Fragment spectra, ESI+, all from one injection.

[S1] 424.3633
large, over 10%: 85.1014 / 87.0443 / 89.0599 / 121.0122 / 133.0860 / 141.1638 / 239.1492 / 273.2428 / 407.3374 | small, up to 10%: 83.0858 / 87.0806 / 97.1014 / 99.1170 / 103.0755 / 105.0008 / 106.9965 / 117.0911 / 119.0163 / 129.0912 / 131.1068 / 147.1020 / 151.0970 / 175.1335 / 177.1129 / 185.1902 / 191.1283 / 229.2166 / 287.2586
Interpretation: [M+NH4]+ of C22H46O6; probably Laureth-5, CCCCCCCCCCCCOCCOCCOCCOCCOCCO or a near isomer. Estimated probability 0.71. Retention 652 s.
Peak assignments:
- m/z 407.3374 C22H47O6+ loss of NH3
- m/z 239.1492 C10H23O6+
- m/z 229.2166 C14H29O2+
- m/z 185.1902 C12H25O+
- m/z 141.1638 C10H21+
- m/z 131.1068 C7H15O2+
- m/z 117.0911 C6H13O2+
- m/z 99.1170 C7H15+
- m/z 97.1014 C7H13+
- m/z 87.0806 C5H11O+
- m/z 87.0443 C4H7O2+
- m/z 85.1014 C6H13+
- m/z 83.0858 C6H11+

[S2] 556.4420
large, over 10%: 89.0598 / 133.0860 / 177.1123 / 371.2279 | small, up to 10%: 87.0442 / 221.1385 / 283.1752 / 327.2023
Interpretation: [M+NH4]+ of C28H58O9; probably Octaethylene glycol monododecyl ether, CCCCCCCCCCCCOCCOCCOCCOCCOCCOCCOCCOCCO or a near isomer. Estimated probability 0.75. Retention 652 s.
Structure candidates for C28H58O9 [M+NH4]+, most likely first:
- Octaethylene glycol monododecyl ether, CCCCCCCCCCCCOCCOCCOCCOCCOCCOCCOCCOCCO 0.75
- not listed 0.25
Peak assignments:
- m/z 371.2279 C16H35O9+
- m/z 177.1123 C8H17O4+
- m/z 133.0860 C6H13O3+
- m/z 89.0598 C4H9O2+

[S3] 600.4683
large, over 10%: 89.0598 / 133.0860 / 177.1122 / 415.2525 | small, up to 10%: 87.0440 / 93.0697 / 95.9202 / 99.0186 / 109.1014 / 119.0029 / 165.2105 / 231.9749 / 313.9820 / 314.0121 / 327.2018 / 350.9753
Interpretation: [M+NH4]+ of C30H62O10; probably Polidocanol, CCCCCCCCCCCCOCCOCCOCCOCCOCCOCCOCCOCCOCCO or a near isomer. Estimated probability 0.85. Retention 652 s.
Structure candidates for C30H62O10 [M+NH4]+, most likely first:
- Polidocanol, CCCCCCCCCCCCOCCOCCOCCOCCOCCOCCOCCOCCOCCO 0.85
- not listed 0.15
Peak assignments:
- m/z 415.2525 C18H39O10+
- m/z 327.2018 C14H31O8+
- m/z 177.1122 C8H17O4+
- m/z 133.0860 C6H13O3+
- m/z 89.0598 C4H9O2+
- m/z 87.0440 C4H7O2+

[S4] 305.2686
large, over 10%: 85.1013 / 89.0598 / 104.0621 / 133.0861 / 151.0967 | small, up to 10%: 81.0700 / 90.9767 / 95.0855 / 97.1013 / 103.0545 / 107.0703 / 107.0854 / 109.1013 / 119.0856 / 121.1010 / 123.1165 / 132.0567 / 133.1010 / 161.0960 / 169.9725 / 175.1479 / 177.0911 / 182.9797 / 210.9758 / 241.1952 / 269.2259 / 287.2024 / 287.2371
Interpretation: Tentatively 2-[2-(2-undecoxyethoxy)ethoxy]ethanol, CCCCCCCCCCCOCCOCCOCCO or a related isomer (C17H36O4, [M+H]+). Estimated probability 0.68. Retention 653 s.
Structure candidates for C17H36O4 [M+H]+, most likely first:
- 2-[2-(2-undecoxyethoxy)ethoxy]ethanol, CCCCCCCCCCCOCCOCCOCCO 0.68
- 2-[2-[2-(8-methyldecoxy)ethoxy]ethoxy]ethanol, CCC(C)CCCCCCCOCCOCCOCCO 0.03
- not listed 0.29
Peak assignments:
- m/z 151.0967 C6H15O4+
- m/z 121.1010 C9H13+
- m/z 119.0856 C9H11+
- m/z 109.1013 C8H13+
- m/z 107.0703 C4H11O3+
- m/z 85.1013 C6H13+
- m/z 81.0700 C6H9+

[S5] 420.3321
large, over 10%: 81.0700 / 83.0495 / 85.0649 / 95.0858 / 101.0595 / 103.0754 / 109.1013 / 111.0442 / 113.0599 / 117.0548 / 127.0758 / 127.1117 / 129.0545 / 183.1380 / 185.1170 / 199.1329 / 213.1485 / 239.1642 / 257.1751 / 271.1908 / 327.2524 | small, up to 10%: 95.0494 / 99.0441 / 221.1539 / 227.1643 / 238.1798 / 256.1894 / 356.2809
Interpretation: C22H46NO6+; most likely C22H42O6 as [M+NH4]+. No structure assigned. Estimated probability 0.74. Retention 654 s.
Peak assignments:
- m/z 356.2809 C20H38NO4+ loss of C2H8O2
- m/z 327.2524 C19H35O4+ loss of C3H11NO2
- m/z 227.1643 C13H23O3+
- m/z 221.1539 C14H21O2+
- m/z 213.1485 C12H21O3+
- m/z 199.1329 C11H19O3+
- m/z 185.1170 C10H17O3+
- m/z 183.1380 C11H19O2+
- m/z 129.0545 C6H9O3+
- m/z 127.1117 C8H15O+
- m/z 127.0758 C7H11O2+
- m/z 117.0548 C5H9O3+
- m/z 113.0599 C6H9O2+
- m/z 111.0442 C6H7O2+
- m/z 109.1013 C8H13+
- m/z 103.0754 C5H11O2+
- m/z 101.0595 C5H9O2+
- m/z 99.0441 C5H7O2+
- m/z 95.0858 C7H11+
- m/z 95.0494 C6H7O+
- m/z 85.0649 C5H9O+
- m/z 83.0495 C5H7O+
- m/z 81.0700 C6H9+

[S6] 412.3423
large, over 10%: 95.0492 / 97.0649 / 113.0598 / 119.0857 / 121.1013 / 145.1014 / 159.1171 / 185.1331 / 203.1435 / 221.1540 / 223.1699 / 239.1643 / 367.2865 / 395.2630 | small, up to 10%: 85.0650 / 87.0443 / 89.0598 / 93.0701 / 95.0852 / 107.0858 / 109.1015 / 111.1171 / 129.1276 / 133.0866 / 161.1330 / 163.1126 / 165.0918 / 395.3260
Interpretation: C24H46NO4+; most likely C24H42O4 as [M+NH4]+. No structure assigned. Estimated probability 0.87. Retention 655 s.
Peak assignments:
- m/z 239.1643 C14H23O3+
- m/z 223.1699 C14H23O2+
- m/z 221.1540 C14H21O2+
- m/z 203.1435 C14H19O+
- m/z 185.1331 C14H17+
- m/z 165.0918 C10H13O2+
- m/z 163.1126 C11H15O+
- m/z 161.1330 C12H17+
- m/z 159.1171 C12H15+
- m/z 145.1014 C11H13+
- m/z 129.1276 C8H17O+
- m/z 121.1013 C9H13+
- m/z 119.0857 C9H11+
- m/z 113.0598 C6H9O2+
- m/z 111.1171 C8H15+
- m/z 109.1015 C8H13+
- m/z 107.0858 C8H11+
- m/z 97.0649 C6H9O+
- m/z 95.0852 C7H11+
- m/z 95.0492 C6H7O+
- m/z 93.0701 C7H9+
- m/z 87.0443 C4H7O2+
- m/z 85.0650 C5H9O+

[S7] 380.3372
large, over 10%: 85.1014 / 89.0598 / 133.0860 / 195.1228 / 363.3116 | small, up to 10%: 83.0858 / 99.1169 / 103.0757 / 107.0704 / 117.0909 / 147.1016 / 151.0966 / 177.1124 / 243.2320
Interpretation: [M+NH4]+ of C20H42O5; probably 3,6,9,12-Tetraoxatetracosan-1-ol, CCCCCCCCCCCCOCCOCCOCCOCCO or a near isomer. Estimated probability 0.82. Retention 656 s.
Structure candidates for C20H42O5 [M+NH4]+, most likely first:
- 3,6,9,12-Tetraoxatetracosan-1-ol, CCCCCCCCCCCCOCCOCCOCCOCCO 0.82
- 2-[2-[2-[2-(3-methylundecoxy)ethoxy]ethoxy]ethoxy]ethanol, CCCCCCCCC(C)CCOCCOCCOCCOCCO 0.06
- not listed 0.12
Peak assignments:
- m/z 363.3116 C20H43O5+ loss of NH3
- m/z 195.1228 C8H19O5+
- m/z 151.0966 C6H15O4+
- m/z 107.0704 C4H11O3+
- m/z 85.1014 C6H13+

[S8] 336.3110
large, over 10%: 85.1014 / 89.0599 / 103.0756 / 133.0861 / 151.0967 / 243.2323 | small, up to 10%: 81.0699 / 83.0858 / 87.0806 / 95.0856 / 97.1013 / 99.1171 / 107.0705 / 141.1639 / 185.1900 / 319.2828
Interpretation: [M+NH4]+ of C18H38O4; probably Triethylene Glycol Monododecyl Ether, CCCCCCCCCCCCOCCOCCOCCO or a near isomer. Estimated probability 0.71. Retention 658 s.
Structure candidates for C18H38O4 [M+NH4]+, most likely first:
- Triethylene Glycol Monododecyl Ether, CCCCCCCCCCCCOCCOCCOCCO 0.71
- 2-[2-[2-(10-methylundecoxy)ethoxy]ethoxy]ethanol, CC(C)CCCCCCCCCOCCOCCOCCO 0.06
- 2-[2-[2-(3-methylundecoxy)ethoxy]ethoxy]ethanol, CCCCCCCCC(C)CCOCCOCCOCCO 0.05
- 2-[2-[2-(9-methylundecoxy)ethoxy]ethoxy]ethanol, CCC(C)CCCCCCCCOCCOCCOCCO 0.04
- 2-[2-[2-(5-methylundecoxy)ethoxy]ethoxy]ethanol, CCCCCCC(C)CCCCOCCOCCOCCO 0.03
- not listed 0.11
Peak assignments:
- m/z 243.2323 C15H31O2+ loss of C3H11NO2
- m/z 151.0967 C6H15O4+
- m/z 107.0705 C4H11O3+
- m/z 103.0756 C5H11O2+
- m/z 95.0856 C7H11+
- m/z 87.0806 C5H11O+
- m/z 85.1014 C6H13+

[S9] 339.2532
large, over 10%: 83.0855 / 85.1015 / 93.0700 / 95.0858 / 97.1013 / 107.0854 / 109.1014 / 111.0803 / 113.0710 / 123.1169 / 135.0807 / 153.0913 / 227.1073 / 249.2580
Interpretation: Ion formula C20H35O4+; adduct and structure open. Estimated probability 0.90. Retention 659 s.
Peak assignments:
- m/z 249.2580 C18H33+ loss of C2H2O4
- m/z 153.0913 C9H13O2+
- m/z 135.0807 C9H11O+
- m/z 123.1169 C9H15+
- m/z 111.0803 C7H11O+
- m/z 109.1014 C8H13+
- m/z 107.0854 C8H11+
- m/z 97.1013 C7H13+
- m/z 95.0858 C7H11+
- m/z 93.0700 C7H9+
- m/z 85.1015 C6H13+
- m/z 83.0855 C6H11+

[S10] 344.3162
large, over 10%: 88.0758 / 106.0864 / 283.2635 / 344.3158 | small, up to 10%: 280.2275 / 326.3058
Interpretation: [M+H]+ of C20H41NO3; probably N,N-bis(2-hydroxyethyl)hexadecanamide, CCCCCCCCCCCCCCCC(=O)N(CCO)CCO or a near isomer. Estimated probability 0.78. Retention 659 s.
Structure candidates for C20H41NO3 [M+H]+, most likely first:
- N,N-bis(2-hydroxyethyl)hexadecanamide, CCCCCCCCCCCCCCCC(=O)N(CCO)CCO 0.78
- not listed 0.22
Peak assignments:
- m/z 344.3158 precursor
- m/z 283.2635 C18H35O2+ loss of C2H7NO
- m/z 106.0864 C4H12NO2+
- m/z 88.0758 C4H10NO+

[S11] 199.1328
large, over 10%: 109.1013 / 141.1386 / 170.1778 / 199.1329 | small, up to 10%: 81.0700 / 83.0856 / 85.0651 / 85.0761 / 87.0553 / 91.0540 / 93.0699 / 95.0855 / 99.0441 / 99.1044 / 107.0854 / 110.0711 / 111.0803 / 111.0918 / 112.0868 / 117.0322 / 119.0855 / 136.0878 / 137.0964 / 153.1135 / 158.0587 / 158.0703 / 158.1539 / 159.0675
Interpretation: Ion formula probably C11H19O3+. Retention 664 s.

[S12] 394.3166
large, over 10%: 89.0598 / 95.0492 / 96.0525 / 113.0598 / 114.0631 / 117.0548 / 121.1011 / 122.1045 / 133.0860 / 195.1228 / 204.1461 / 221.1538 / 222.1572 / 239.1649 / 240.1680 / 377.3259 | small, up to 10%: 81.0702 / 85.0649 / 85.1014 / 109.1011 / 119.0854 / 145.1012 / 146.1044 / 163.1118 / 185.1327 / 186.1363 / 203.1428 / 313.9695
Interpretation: C20H44NO6+; most likely C20H40O6 as [M+NH4]+. No structure assigned. Estimated probability 0.72. Retention 665 s.
Peak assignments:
- m/z 203.1428 C14H19O+
- m/z 195.1228 C8H19O5+
- m/z 185.1327 C14H17+
- m/z 145.1012 C11H13+
- m/z 133.0860 C6H13O3+
- m/z 121.1011 C9H13+
- m/z 119.0854 C9H11+
- m/z 117.0548 C5H9O3+
- m/z 113.0598 C6H9O2+
- m/z 109.1011 C8H13+
- m/z 95.0492 C6H7O+
- m/z 89.0598 C4H9O2+
- m/z 85.1014 C6H13+
- m/z 81.0702 C6H9+

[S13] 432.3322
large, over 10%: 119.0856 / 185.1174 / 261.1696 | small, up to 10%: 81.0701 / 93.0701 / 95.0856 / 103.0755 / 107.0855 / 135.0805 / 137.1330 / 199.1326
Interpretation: Ion formula probably C23H46NO6+. Retention 666 s.
Peak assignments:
- m/z 261.1696 C13H25O5+
- m/z 199.1326 C11H19O3+
- m/z 185.1174 C10H17O3+
- m/z 135.0805 C9H11O+
- m/z 119.0856 C9H11+
- m/z 107.0855 C8H11+
- m/z 103.0755 C5H11O2+
- m/z 95.0856 C7H11+

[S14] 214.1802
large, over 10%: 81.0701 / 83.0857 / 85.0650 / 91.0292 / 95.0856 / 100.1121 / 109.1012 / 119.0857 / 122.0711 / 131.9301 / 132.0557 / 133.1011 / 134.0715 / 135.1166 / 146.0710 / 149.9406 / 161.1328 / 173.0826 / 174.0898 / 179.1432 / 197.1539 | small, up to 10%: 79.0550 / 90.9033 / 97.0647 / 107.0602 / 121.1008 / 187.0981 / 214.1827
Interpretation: Ion formula probably C12H24NO2+. Estimated probability 0.88. Retention 667 s.
Peak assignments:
- m/z 214.1827 precursor
- m/z 197.1539 C12H21O2+ loss of NH3
- m/z 179.1432 C12H19O+ loss of H2O + NH3
- m/z 161.1328 C12H17+ loss of 2 H2O + NH3
- m/z 135.1166 C10H15+ loss of C2H9NO2
- m/z 133.1011 C10H13+ loss of C2H11NO2
- m/z 121.1008 C9H13+ loss of C3H11NO2
- m/z 119.0857 C9H11+ loss of C3H13NO2
- m/z 109.1012 C8H13+
- m/z 100.1121 C6H14N+
- m/z 97.0647 C6H9O+
- m/z 95.0856 C7H11+
- m/z 85.0650 C5H9O+
- m/z 83.0857 C6H11+
- m/z 81.0701 C6H9+
- m/z 79.0550 C6H7+

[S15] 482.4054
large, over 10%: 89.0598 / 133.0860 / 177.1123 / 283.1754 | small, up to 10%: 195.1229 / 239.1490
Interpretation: C25H56NO7+; most likely C25H52O7 as [M+NH4]+. No structure assigned. Estimated probability 0.89. Retention 667 s.
Structure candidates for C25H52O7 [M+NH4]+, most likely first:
- CCCCCCCCCCCCCOCCOCCOCCOCCOCCOCCO 0.27
- CCCCCCCCCCCC(C)OCCOCCOCCOCCOCCOCCO (in silico) 0.08
- not listed 0.65
Peak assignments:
- m/z 283.1754 C12H27O7+
- m/z 239.1490 C10H23O6+
- m/z 195.1229 C8H19O5+

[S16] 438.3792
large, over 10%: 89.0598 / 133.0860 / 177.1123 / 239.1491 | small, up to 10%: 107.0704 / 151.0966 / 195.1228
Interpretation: C23H52NO6+; most likely C23H48O6 as [M+NH4]+. No structure assigned. Likely class: Organooxygen compounds. Estimated probability 0.89. Retention 667 s.
Structure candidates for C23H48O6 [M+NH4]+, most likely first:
- 2-[2-[2-[2-(2-tridecoxyethoxy)ethoxy]ethoxy]ethoxy]ethanol, CCCCCCCCCCCCCOCCOCCOCCOCCOCCO 0.20
- CCCCCCCCCCCC(C)OCCOCCOCCOCCOCCO (in silico) 0.11
- not listed 0.69
Peak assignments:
- m/z 239.1491 C10H23O6+
- m/z 195.1228 C8H19O5+
- m/z 151.0966 C6H15O4+

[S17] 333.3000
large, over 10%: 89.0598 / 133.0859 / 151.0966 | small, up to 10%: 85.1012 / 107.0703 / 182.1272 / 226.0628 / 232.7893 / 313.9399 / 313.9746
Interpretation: Tentatively 2-[2-(2-tridecoxyethoxy)ethoxy]ethanol, CCCCCCCCCCCCCOCCOCCOCCO or a related isomer (C19H40O4, [M+H]+). Estimated probability 0.60. Retention 669 s.
Structure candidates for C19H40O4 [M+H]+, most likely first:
- 2-[2-(2-tridecoxyethoxy)ethoxy]ethanol, CCCCCCCCCCCCCOCCOCCOCCO 0.60
- 2-[2-[2-(11-methyldodecoxy)ethoxy]ethoxy]ethanol, CC(C)CCCCCCCCCCOCCOCCOCCO 0.04
- not listed 0.36
Peak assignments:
- m/z 151.0966 C6H15O4+
- m/z 107.0703 C4H11O3+
- m/z 85.1012 C6H13+

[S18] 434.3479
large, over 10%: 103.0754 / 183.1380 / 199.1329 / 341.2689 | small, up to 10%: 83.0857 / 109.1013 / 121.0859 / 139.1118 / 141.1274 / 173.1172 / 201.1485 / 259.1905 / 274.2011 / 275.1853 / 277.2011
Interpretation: Ion formula probably C23H48NO6+. Estimated probability 0.81. Retention 670 s.
Peak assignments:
- m/z 341.2689 C20H37O4+ loss of C3H11NO2
- m/z 259.1905 C14H27O4+
- m/z 199.1329 C11H19O3+
- m/z 183.1380 C11H19O2+
- m/z 109.1013 C8H13+
- m/z 103.0754 C5H11O2+

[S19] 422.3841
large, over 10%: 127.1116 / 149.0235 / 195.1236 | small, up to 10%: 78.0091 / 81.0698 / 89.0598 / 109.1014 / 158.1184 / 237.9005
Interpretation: Ion formula probably C23H52NO5+. Retention 671 s.

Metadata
Source given for the study: environmental samples
Instrument: Q Exactive
Study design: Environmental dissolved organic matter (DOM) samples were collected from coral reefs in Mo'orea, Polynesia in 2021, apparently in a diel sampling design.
Material: reef water dissolved organic matter
Setting: coral reef
Data set: Moorea2021 Diel PearlJam Recharge
